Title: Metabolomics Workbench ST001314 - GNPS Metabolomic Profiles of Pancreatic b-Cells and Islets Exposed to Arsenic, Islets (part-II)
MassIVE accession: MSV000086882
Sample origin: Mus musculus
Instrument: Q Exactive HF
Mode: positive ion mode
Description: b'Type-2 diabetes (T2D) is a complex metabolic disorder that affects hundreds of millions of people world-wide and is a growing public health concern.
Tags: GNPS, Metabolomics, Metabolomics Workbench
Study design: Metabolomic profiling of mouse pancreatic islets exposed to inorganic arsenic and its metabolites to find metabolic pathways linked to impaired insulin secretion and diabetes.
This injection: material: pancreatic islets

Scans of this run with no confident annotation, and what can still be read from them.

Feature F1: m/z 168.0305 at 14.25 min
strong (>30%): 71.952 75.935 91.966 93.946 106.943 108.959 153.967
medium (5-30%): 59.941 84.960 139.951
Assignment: Likely inorganic or metal-containing ion. Confidence 0.80.

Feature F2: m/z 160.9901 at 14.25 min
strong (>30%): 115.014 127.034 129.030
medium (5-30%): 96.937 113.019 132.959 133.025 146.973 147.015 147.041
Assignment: Reads as magnesium adduct ion (MgC7H5OS+). Confidence 0.63.

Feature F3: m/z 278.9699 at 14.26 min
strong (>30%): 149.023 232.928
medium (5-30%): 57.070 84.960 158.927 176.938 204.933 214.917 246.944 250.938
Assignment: Likely inorganic or metal-containing ion. This scan alone may not settle the call. Confidence 0.78.
